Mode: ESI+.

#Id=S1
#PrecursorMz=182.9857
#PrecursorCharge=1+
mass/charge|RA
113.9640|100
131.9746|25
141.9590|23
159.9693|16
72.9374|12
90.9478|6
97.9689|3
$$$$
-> Reads as inorganic or metal-containing ion. Confidence 0.80. Retention 4 s.

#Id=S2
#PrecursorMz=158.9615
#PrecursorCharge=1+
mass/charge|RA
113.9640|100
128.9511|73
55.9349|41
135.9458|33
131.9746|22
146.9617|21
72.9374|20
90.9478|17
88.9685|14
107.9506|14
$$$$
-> Reads as inorganic or metal-containing ion. Confidence 0.80. Retention 4 s.

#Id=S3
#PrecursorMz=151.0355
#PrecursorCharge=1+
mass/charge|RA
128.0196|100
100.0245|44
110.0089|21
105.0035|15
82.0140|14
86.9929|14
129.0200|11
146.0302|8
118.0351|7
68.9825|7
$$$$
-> Reads as magnesium adduct ion (MgC5H7N2O2+). Confidence 0.79. Retention 4 s.

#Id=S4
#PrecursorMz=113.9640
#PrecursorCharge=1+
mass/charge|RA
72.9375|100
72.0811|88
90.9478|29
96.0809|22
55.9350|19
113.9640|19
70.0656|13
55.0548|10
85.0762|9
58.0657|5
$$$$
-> Reads as iron adduct ion (FeC2H4NO+). A better scan would help confirm this. Confidence 0.95. Retention 4 s.

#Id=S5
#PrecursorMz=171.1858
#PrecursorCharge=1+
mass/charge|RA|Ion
100.1122|100|C6H14N+
148.9773|42|
130.9668|32|
142.1469|13|
72.0811|9|C4H10N+
107.9506|9|
89.9400|8|
171.1858|7|C10H23N2+ (precursor)
101.1156|7|
125.9612|7|
$$$$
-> Likely formula C10H22N2 ([M+H]+, ion C10H23N2+). Confidence 0.86. Retention 4 s.
Ranked candidates for C10H22N2 [M+H]+: N,N,N',N'-tetraethylethene-1,2-diamine, CCN(C=CN(CC)CC)CC (17%) | other (83%)

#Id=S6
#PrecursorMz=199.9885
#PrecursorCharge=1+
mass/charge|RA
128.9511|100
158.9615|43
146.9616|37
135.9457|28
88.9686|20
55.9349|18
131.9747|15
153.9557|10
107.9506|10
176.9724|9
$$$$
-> Reads as inorganic or metal-containing ion. Confidence 0.80. Retention 5 s.

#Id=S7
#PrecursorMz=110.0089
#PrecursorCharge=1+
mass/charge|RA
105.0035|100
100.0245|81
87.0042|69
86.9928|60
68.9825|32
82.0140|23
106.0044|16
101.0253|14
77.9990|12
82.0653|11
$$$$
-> Reads as magnesium adduct ion (MgC3H4NO2+). Confidence 0.96. Retention 5 s.

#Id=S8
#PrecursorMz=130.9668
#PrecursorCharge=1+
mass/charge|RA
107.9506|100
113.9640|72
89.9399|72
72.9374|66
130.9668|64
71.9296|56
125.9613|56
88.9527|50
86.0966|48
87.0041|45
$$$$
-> Reads as iron adduct ion (FeC2H5NO2+). Confidence 0.97. Retention 5 s.

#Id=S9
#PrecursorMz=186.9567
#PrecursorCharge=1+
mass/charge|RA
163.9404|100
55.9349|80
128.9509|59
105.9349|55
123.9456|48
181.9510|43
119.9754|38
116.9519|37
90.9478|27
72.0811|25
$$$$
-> Reads as inorganic or metal-containing ion. Confidence 0.80. Retention 6 s.

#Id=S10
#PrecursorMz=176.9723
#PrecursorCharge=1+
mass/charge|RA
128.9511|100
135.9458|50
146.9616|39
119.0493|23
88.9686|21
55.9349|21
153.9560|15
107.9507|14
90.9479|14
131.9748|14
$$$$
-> Reads as inorganic or metal-containing ion. Confidence 0.80. Retention 6 s.

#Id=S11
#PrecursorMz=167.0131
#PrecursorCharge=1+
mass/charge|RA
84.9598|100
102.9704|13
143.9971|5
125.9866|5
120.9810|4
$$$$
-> Reads as inorganic or metal-containing ion. Confidence 0.80. Retention 7 s.

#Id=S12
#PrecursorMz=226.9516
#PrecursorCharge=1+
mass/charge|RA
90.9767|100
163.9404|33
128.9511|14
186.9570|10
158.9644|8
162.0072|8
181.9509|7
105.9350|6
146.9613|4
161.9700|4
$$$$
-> Reads as inorganic or metal-containing ion. Confidence 0.80. Retention 7 s.

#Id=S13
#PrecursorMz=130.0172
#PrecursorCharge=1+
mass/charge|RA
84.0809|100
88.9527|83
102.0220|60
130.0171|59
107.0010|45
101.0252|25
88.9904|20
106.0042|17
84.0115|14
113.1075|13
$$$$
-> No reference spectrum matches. Formula: undetermined. Precursor loses CO to 102.0220, CH2O2 to 84.0115. Retention 13 s.

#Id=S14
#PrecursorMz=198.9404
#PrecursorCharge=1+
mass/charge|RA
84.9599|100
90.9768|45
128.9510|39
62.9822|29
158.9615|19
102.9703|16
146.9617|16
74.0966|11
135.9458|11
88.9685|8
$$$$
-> Reads as inorganic or metal-containing ion. Confidence 0.80. Retention 13 s.

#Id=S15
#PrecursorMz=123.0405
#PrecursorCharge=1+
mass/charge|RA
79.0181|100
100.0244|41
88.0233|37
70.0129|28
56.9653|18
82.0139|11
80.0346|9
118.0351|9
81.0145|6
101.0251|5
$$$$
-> Reads as magnesium adduct ion (MgC4H7N2O+). A better scan would help confirm this. Confidence 0.85. Retention 13 s.

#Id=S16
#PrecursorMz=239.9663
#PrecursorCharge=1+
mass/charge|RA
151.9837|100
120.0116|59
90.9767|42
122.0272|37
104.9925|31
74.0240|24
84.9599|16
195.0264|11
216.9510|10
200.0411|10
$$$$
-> Reads as calcium adduct ion (CaC10H4N2OS+). Confidence 0.65. Retention 13 s.

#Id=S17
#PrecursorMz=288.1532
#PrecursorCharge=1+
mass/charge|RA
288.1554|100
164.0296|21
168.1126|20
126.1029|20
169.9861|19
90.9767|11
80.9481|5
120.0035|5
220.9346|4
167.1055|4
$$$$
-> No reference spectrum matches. Formula: undetermined. Fragments with one fitting formula: 126.1029 C6H12N3+. Retention 14 s.

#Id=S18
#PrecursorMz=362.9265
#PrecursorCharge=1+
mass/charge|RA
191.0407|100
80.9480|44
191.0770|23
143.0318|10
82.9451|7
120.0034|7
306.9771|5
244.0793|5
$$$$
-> Reads as inorganic or metal-containing ion. A better scan would help confirm this. Confidence 0.78. Retention 15 s.

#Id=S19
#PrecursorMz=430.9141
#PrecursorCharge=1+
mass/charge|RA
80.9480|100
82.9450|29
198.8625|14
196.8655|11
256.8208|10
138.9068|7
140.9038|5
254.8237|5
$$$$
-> Reads as inorganic or metal-containing ion. Confidence 0.80. Retention 15 s.

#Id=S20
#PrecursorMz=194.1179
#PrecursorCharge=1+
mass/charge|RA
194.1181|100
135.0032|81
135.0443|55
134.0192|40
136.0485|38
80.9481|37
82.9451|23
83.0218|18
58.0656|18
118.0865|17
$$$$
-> Ion formula C11H16NO2+; adduct and structure open. A better scan would help confirm this. Retention 16 s.

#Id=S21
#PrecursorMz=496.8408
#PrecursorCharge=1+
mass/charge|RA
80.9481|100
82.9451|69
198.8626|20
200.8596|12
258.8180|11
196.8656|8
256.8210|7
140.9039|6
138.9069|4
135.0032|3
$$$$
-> Reads as inorganic or metal-containing ion. Confidence 0.65. Retention 17 s.

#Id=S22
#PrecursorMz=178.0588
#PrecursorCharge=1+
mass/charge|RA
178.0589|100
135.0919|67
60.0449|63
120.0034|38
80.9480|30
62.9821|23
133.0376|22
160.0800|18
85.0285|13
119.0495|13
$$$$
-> Ion formula probably C6H9N3NaO2+. Retention 17 s.

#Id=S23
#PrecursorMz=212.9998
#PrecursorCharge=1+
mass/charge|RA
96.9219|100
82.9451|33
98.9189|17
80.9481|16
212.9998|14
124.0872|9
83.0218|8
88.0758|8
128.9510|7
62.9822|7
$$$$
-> Reads as inorganic or metal-containing ion. Confidence 0.80. Retention 17 s.

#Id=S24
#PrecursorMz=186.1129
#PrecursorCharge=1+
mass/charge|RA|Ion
186.1129|100|C9H16NO3+ (precursor)
168.1021|12|C9H14NO2+
126.0916|9|C7H12NO+
74.0967|6|C4H12N+
114.0663|4|
80.9481|4|
84.0447|3|C4H6NO+
84.9598|3|
120.0035|2|
72.0811|2|C4H10N+
$$$$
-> Ion formula probably C9H16NO3+. Confidence 0.81. Retention 18 s.

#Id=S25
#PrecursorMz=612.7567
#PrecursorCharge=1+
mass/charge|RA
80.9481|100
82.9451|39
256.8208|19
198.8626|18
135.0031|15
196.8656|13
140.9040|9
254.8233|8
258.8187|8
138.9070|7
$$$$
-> Reads as inorganic or metal-containing ion. Confidence 0.80. Retention 18 s.

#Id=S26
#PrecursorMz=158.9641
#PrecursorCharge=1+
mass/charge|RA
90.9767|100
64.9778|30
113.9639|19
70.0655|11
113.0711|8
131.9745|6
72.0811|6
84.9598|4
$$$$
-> Reads as inorganic or metal-containing ion. A better scan would help confirm this. Confidence 0.77. Retention 18 s.

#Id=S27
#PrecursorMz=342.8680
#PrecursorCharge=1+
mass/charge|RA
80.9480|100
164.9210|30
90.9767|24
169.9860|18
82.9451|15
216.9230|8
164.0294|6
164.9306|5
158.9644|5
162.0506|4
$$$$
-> Reads as inorganic or metal-containing ion. Confidence 0.80. Retention 19 s.

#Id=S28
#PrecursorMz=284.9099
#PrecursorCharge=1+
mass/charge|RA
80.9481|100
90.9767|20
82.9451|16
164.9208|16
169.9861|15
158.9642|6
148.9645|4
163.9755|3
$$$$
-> Reads as inorganic or metal-containing ion. Confidence 0.80. Retention 19 s.

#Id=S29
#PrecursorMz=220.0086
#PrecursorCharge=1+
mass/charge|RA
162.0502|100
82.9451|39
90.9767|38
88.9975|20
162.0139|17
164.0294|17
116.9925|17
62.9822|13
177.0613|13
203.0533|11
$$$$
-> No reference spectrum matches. Formula: undetermined. Retention 19 s.

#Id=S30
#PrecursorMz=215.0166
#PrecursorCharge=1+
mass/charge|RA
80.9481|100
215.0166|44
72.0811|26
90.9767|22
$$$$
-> Reads as inorganic or metal-containing ion. Confidence 0.80. Retention 21 s.

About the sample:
Species: Homo sapiens
MS platform: Q Exactive
Study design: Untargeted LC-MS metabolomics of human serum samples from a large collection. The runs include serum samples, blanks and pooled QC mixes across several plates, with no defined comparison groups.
Run details: material: serum
Data set: U19 T1000 Serum Untargeted Metabolomics
